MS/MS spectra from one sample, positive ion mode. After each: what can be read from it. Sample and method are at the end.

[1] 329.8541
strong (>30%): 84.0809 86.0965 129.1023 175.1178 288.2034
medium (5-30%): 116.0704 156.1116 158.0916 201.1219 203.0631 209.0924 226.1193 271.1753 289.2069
By mass alone: 129.1023 C6H13N2O+, 116.0704 C5H10NO2+, 86.0965 C5H12N+, 84.0809 C5H10N+. Often a marker: 86.0965 (leucine or isoleucine immonium), 84.0809 (lysine or pipecolate immonium); isomers are possible. RT 179 s.

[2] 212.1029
strong (>30%): 96.0681 109.0759 [C6H9N2+ loss of C3H5NO3] 153.0653 [C7H9N2O2+ (*C(Cc1cncn1C)C(=O)O)]
medium (5-30%): 95.0602 [C5H7N2+ (*Cc1cncn1C)] 97.0755 [C5H9N2+ (*Cc1cncn1C)] 107.0608 [C6H7N2+ loss of C3H7NO3] 124.0872 [C6H10N3+ loss of C3H4O3] 126.1005 135.0530 166.0962 168.1130 [C8H14N3O+ loss of CO2] 170.0921 [C7H12N3O2+ loss of C2H2O] 212.1019 [C9H14N3O3+ precursor]
weak (<5%): 110.0774
Likely N-Acetyl-3-methylhistidine, CC(=O)NC(Cc1cncn1C)C(=O)O (C9H13N3O3, [M+H]+). Class: Carboxylic acids and derivatives. RT 17 s.
Chance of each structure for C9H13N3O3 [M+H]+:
N-Acetyl-3-methylhistidine, CC(=O)NC(Cc1cncn1C)C(=O)O: 0.78
N-Acetyl-1-methyl-histidine, CC(=O)NC(Cc1cn(C)cn1)C(=O)O: 0.03
none of these: 0.19

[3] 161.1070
strong (>30%): 143.0724 [C10H9N+•] 144.0802 [C10H10N+ loss of NH3]
medium (5-30%): 115.0540 [C9H7+ loss of CH6N2] 117.0676 145.0836 155.0602
weak (<5%): 91.0542 [C7H7+ loss of C3H6N2] 103.0540 116.0576 118.0672 127.0549 128.0515 142.0649
Likely Tryptamine, NCCc1c[nH]c2ccccc12 (C10H12N2, [M+H]+). Class: Indoles and derivatives. RT 69 s.
Chance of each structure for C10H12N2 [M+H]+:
Tryptamine, NCCc1c[nH]c2ccccc12: 0.83
none of these: 0.17

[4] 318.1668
strong (>30%): 102.0550 [C4H8NO2+] 141.0662 [C6H9N2O2+ loss of C7H15NO4] 159.0765 [C6H11N2O3+ loss of C7H13NO3]
medium (5-30%): 84.0450 [C4H6NO+] 86.0964 [C5H12N+] 96.0432 104.0588 124.0385 [C6H6NO2+ loss of C7H18N2O4] 129.1024 [C6H13N2O+ loss of C7H11NO5] 132.1016 [C6H14NO2+ loss of C7H10N2O4] 142.0495 [C6H8NO3+ loss of C7H16N2O3] 187.0721 197.1278 [C10H17N2O2+ loss of C3H7NO4] 243.1317
[M+H]+ of C13H23N3O6; a weak lead is Gly-Glu-Leu, CC(C)CC(NC(=O)C(CCC(=O)O)NC(=O)CN)C(=O)O or something close to it. RT 48 s.
Chance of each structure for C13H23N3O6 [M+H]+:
Gly-Glu-Leu, CC(C)CC(NC(=O)C(CCC(=O)O)NC(=O)CN)C(=O)O: 0.33
Gly-Glu-Ile, CCC(C)C(NC(=O)C(CCC(=O)O)NC(=O)CN)C(=O)O: 0.09
none of these: 0.58

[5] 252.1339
strong (>30%): 109.0760 [C6H9N2+ loss of C6H9NO3]
medium (5-30%): 83.0611 [C4H7N2+ loss of C8H11NO3] 84.0822 95.0606 [C5H7N2+ loss of C7H11NO3] 96.0681 97.0756 [C5H9N2+ loss of C7H9NO3] 112.0781 126.0913 [C7H12NO+ loss of C5H6N2O2] 150.1004 151.0875 166.1346 208.1449 [C11H18N3O+ loss of CO2]
weak (<5%): 108.0794 149.1057
Tentative composition C12H18N3O3+. Another ion of the same compound would help confirm this. RT 35 s.

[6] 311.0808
strong (>30%): 108.0445 [C6H6NO+] 156.0108 [C6H6NO2S+ (*S(=O)(=O)c1ccc(N)cc1)] 156.0764 [C6H10N3O2+ (*Nc1cc(OC)nc(OC)n1)]
medium (5-30%): 92.0493 [C6H6N+ (*c1ccc(N)cc1)] 154.0603 [C6H8N3O2+ (*Nc1cc(OC)nc(OC)n1)] 155.0679 157.0798 173.0585 218.0225 [C6H8N3O4S+ (*S(=O)(=O)Nc1cc(OC)nc(OC)n1)] 245.1028 [C12H13N4O2+ loss of H2O2S] 311.0810 [C12H15N4O4S+ precursor]
weak (<5%): 127.0497 141.0528 230.0809
Likely Sulfadimethoxine, COc1cc(NS(=O)(=O)c2ccc(N)cc2)nc(OC)n1 (C12H14N4O4S, [M+H]+). RT 259 s.
Chance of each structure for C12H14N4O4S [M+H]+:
Sulfadimethoxine, COc1cc(NS(=O)(=O)c2ccc(N)cc2)nc(OC)n1: 0.79
sulphamoprine, COc1cc(OC)nc(NS(=O)(=O)c2ccc(N)cc2)n1: 0.09
Sulfadoxine, COc1ncnc(NS(=O)(=O)c2ccc(N)cc2)c1OC: 0.05
none of these: 0.07

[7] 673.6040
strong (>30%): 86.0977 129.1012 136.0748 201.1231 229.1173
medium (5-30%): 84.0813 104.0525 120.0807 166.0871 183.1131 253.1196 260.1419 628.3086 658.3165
By mass alone: 120.0807 C8H10N+, 84.0813 C5H10N+. Often a marker: 120.0807 (phenylalanine immonium); isomers are possible. RT 314 s.

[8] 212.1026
strong (>30%): 96.0684 109.0760 [C6H9N2+ loss of C3H5NO3] 153.0657 [C7H9N2O2+ (*C(Cc1cncn1C)C(=O)O)]
medium (5-30%): 95.0604 [C5H7N2+ (*Cc1cncn1C)] 97.0743 107.0594 [C6H7N2+ loss of C3H7NO3] 110.0764 124.0866 [C6H10N3+ loss of C3H4O3] 126.1028 [C6H12N3+ loss of C3H2O3] 135.0555 [C7H7N2O+ loss of C2H7NO2] 166.0981 [C8H12N3O+ loss of CH2O2] 168.1137 [C8H14N3O+ loss of CO2] 170.0932 212.1033 [C9H14N3O3+ precursor]
Likely N-Acetyl-3-methylhistidine, CC(=O)NC(Cc1cncn1C)C(=O)O (C9H13N3O3, [M+H]+). RT 16 s.
Chance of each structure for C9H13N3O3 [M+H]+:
N-Acetyl-3-methylhistidine, CC(=O)NC(Cc1cncn1C)C(=O)O: 0.78
N-Acetyl-1-methyl-histidine, CC(=O)NC(Cc1cn(C)cn1)C(=O)O: 0.03
none of these: 0.19

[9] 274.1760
strong (>30%): 86.0969 [C5H12N+ loss of C7H12N2O4] 114.0553 [C5H8NO2+ loss of C7H16N2O2] 132.1017 [C6H14NO2+ loss of C6H10N2O2]
medium (5-30%): 72.0464 73.0282 [C3H5O2+] 140.1070 [C8H14NO+ loss of C4H10N2O3] 143.0801 157.1345 158.1196 161.0933 186.1125 [C9H16NO3+ loss of C3H8N2O] 203.1400 228.1687 274.1790
Likely formula C12H23N3O4 ([M+H]+, ion C12H24N3O4+). RT 70 s.

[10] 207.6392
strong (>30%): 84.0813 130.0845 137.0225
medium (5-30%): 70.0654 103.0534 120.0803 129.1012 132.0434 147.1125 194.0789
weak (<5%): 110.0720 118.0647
Unknown. RT 25 s.

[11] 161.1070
strong (>30%): 143.0724 [C10H9N+•] 144.0803 [C10H10N+ loss of NH3]
medium (5-30%): 89.0388 [C7H5+ loss of C3H8N2] 91.0550 [C7H7+ loss of C3H6N2] 103.0550 [C8H7+ loss of C2H6N2] 115.0538 [C9H7+ loss of CH6N2] 116.0500 [C8H6N+ loss of C2H7N] 117.0681 144.0438 145.0853 155.0602
weak (<5%): 134.0592 145.0637 146.0614
Likely Tryptamine, NCCc1c[nH]c2ccccc12 (C10H12N2, [M+H]+). Class: Indoles and derivatives. RT 79 s.
Chance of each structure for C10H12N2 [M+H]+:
Tryptamine, NCCc1c[nH]c2ccccc12: 0.82
none of these: 0.18

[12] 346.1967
strong (>30%): 72.0814 [C4H10N+] 132.1013 [C6H14NO2+] 141.1015 [C7H13N2O+] 169.0961 [C8H13N2O2+ loss of C7H15NO4] 187.1070 [C8H15N2O3+ loss of C7H13NO3] 201.1228 [C9H17N2O3+ loss of C6H11NO3] 212.0908 [C10H14NO4+ loss of C5H14N2O2] 247.1295 [C10H19N2O5+ loss of C5H9NO]
medium (5-30%): 86.0963 [C5H12N+] 88.0400 [C3H6NO2+] 110.0225 [C5H4NO2+] 166.0859 [C9H12NO2+ loss of C6H16N2O4] 215.1028 [C9H15N2O4+ loss of C6H13NO2] 229.1179 [C10H17N2O4+ loss of C5H11NO2]
Likely formula C15H27N3O6 ([M+H]+, ion C15H28N3O6+). RT 179 s.
Chance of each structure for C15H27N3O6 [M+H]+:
Val-Asp-Leu, CC(C)CC(NC(=O)C(CC(=O)O)NC(=O)C(N)C(C)C)C(=O)O: 0.11
none of these: 0.89

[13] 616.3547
strong (>30%): 215.1393 [C10H19N2O3+] 243.1337 [C11H19N2O4+] 356.2151
medium (5-30%): 86.0963 [C5H12N+] 129.1014 [C6H13N2O+] 148.0616 [C6H6N5+] 199.1789 227.1751 [C12H23N2O2+] 244.1355 261.1423 357.2227 [C14H33N2O8+] 475.9949 540.0049 613.3408
Tentative composition C28H50N5O10+. RT 233 s.

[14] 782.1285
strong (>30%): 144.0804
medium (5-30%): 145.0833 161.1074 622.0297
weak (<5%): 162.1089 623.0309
By mass alone: 161.1074 C10H13N2+, 144.0804 C10H10N+. RT 69 s.

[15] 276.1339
strong (>30%): 146.0603 [C9H8NO+ loss of C5H10N2O2] 159.0909 [C10H11N2+ loss of C4H7NO3] 188.0705 [C11H10NO2+ loss of C3H8N2O]
medium (5-30%): 118.0628 130.0640 [C9H8N+ loss of C5H10N2O3] 132.0796 [C9H10N+ loss of C5H8N2O3] 142.0664 144.0803 [C10H10N+ loss of C4H8N2O3] 147.0638 160.0924 170.0594 [C11H8NO+ loss of C3H10N2O2] 189.0724 201.1018 [C12H13N2O+ loss of C2H5NO2]
weak (<5%): 143.0716
[M+H]+ of C14H17N3O3; probably Alanyl-tryptophan, CC(N)C(=O)NC(Cc1c[nH]c2ccccc12)C(=O)O or a near isomer. RT 116 s.
Chance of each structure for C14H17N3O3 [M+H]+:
Alanyl-tryptophan, CC(N)C(=O)NC(Cc1c[nH]c2ccccc12)C(=O)O: 0.71
none of these: 0.29

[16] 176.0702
strong (>30%): 130.0646 [C9H8N+ indolylmethyl (quinolinium)]
medium (5-30%): 103.0538 [C8H7+ loss of C2H3NO2] 131.0681
Likely Indole-3-acetic acid, O=C(O)Cc1c[nH]c2ccccc12 (C10H9NO2, [M+H]+). Class: Indoles and derivatives. RT 229 s.
Chance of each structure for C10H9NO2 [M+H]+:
Indole-3-acetic acid, O=C(O)Cc1c[nH]c2ccccc12: 0.71
none of these: 0.29

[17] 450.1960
strong (>30%): 266.0488 [C12H12NO4S+ loss of C11H20O2] 280.0627 [C13H14NO4S+ loss of C10H18O2] 290.1197 [C16H20NO2S+ loss of C7H12O4] 292.0625 [C14H14NO4S+ loss of C9H18O2] 336.1256 [C17H22NO4S+ loss of C6H10O2] 362.1428 [C19H24NO4S+ loss of C4H8O2] 408.1478 [C20H26NO6S+ loss of C3H6]
medium (5-30%): 240.0316 [C10H10NO4S+] 316.1390 344.1326 [C19H22NO3S+ loss of C4H10O3] 361.1370 363.1454 390.1360 [C20H24NO5S+ loss of C3H8O] 409.1504
Tentative composition C23H32NO6S+. RT 352 s.

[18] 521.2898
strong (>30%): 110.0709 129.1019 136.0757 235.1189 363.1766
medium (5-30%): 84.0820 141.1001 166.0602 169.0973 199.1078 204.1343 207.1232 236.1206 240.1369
By mass alone: 136.0757 C8H10NO+, 110.0709 C5H8N3+. Often a marker: 136.0757 (tyrosine immonium), 110.0709 (histidine immonium); isomers are possible. RT 281 s.

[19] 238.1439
strong (>30%): 136.1118 [C9H14N+ loss of C4H6O3] 178.1225 [C11H16NO+ loss of C2H4O2]
medium (5-30%): 109.0647 [C7H9O+ loss of C6H11NO2] 121.0882 148.0753 [C9H10NO+ loss of C4H10O2] 150.1265 [C10H16N+ loss of C3H4O3] 179.1251 238.1426 [C13H20NO3+ precursor]
weak (<5%): 119.0857 135.1051 137.0981 149.0820 162.0906
Likely formula C13H19NO3 ([M+H]+, ion C13H20NO3+). RT 322 s.

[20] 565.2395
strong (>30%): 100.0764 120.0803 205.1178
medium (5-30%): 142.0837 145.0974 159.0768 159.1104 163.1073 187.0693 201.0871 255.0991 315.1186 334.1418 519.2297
By mass alone: 163.1073 C6H15N2O3+, 120.0803 C8H10N+, 100.0764 C5H10NO+. Often a marker: 120.0803 (phenylalanine immonium); isomers are possible. RT 174 s.

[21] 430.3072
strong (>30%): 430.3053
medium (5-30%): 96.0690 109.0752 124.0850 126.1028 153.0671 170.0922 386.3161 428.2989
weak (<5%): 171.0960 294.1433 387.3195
Ranked ion formulas (unconfirmed): C25H40N3O3+ (49% of fragment height). Precursor loses CO2 to 386.3161. By mass alone: 109.0752 C6H9N2+. RT 380 s.

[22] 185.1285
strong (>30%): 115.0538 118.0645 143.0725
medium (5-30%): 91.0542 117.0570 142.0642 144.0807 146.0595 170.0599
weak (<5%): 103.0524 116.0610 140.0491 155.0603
Tentative composition C9H17N2O2+. Some main peaks are unassigned, so the spectrum may be mixed. RT 52 s.

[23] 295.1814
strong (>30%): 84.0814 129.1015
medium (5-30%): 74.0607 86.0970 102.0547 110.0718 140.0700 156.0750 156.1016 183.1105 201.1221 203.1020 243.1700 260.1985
Ranked ion formulas (unconfirmed): C19H23N2O+ (41% of fragment height). If right, neutral C19H22N2O, [M+H]+. If C19H23N2O+: peaks explained: 129.1015 C6H13N2O+, 86.0970 C5H12N+, 84.0814 C5H10N+, 74.0607 C3H8NO+. RT 186 s.

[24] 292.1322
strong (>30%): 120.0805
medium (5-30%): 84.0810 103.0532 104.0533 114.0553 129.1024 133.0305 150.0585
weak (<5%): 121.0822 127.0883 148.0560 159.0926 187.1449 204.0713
Ranked ion formulas (unconfirmed): C11H22N3O4S+ (75% of fragment height). By mass alone: 129.1024 C6H13N2O+, 120.0805 C8H10N+, 114.0553 C5H8NO2+, 103.0532 C8H7+, 84.0810 C5H10N+. Often a marker: 120.0805 (phenylalanine immonium); isomers are possible. RT 32 s.

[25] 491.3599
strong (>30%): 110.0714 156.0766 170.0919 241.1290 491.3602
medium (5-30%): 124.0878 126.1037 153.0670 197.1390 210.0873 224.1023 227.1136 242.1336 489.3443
Ranked ion formulas (unconfirmed): C27H47N4O4+ (83% of fragment height). By mass alone: 170.0919 C7H12N3O2+. RT 396 s.

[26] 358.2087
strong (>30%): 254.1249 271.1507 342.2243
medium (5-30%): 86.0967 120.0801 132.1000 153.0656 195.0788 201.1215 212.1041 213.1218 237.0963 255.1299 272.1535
By mass alone: 120.0801 C8H10N+, 86.0967 C5H12N+. Often a marker: 120.0801 (phenylalanine immonium), 86.0967 (leucine or isoleucine immonium); isomers are possible. RT 202 s.

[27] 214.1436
strong (>30%): 126.1279 [C8H16N+ loss of C3H4O3] 150.1271 [C10H16N+ loss of CH2O2 + H2O] 168.1382 [C10H18NO+ loss of CH2O2]
medium (5-30%): 84.0422 84.0815 [C5H10N+ loss of C6H10O3] 100.0749 [C5H10NO+ loss of C6H10O2] 107.0723 108.0804 [C7H10N+ loss of C4H10O3] 112.0753 [C6H10NO+ loss of C5H10O2] 126.0926 127.1301 151.1297 172.1328 [C9H18NO2+ loss of C2H2O] 214.1439 [C11H20NO3+ precursor]
[M+H]+ of C11H19NO3; a weak lead is 4-methyl-2-[[(Z)-4-oxopent-2-en-2-yl]amino]pentanoic acid, CC(=O)C=C(C)NC(CC(C)C)C(=O)O or something close to it. RT 280 s.
Chance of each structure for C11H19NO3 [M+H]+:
4-methyl-2-[[(Z)-4-oxopent-2-en-2-yl]amino]pentanoic acid, CC(=O)C=C(C)NC(CC(C)C)C(=O)O: 0.52
2-acetamido-3-propylhex-2-enoic acid, CCCC(CCC)=C(NC(C)=O)C(=O)O: 0.06
N-methyl-N-[(3R)-5-methyl-2-oxohexan-3-yl]-2-oxopropanamide, CC(=O)C(=O)N(C)C(CC(C)C)C(C)=O: 0.04
none of these: 0.38

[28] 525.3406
strong (>30%): 525.3412 [C28H46N4NaO4+ precursor]
medium (5-30%): 192.0751 374.2689 [C23H36NO3+ loss of C5H10N3NaO] 375.2695 481.3449
weak (<5%): 337.2737 [C21H37O3+ loss of C7H9N4NaO] 399.2940 503.3569
Likely formula C28H46N4O4 ([M+Na]+, ion C28H46N4NaO4+). Another ion of the same compound would help confirm this. RT 391 s.

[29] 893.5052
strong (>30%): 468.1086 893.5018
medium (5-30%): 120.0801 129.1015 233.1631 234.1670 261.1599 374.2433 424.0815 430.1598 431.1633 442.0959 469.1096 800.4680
By mass alone: 120.0801 C8H10N+. RT 304 s.

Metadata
Source given for the study: food metagenome
Mass spectrometer: maXis
Material: food and beverage
Method: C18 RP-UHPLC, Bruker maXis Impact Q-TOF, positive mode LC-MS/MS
Extract: ethanol
Dataset: Global Foodomics dataset 3500
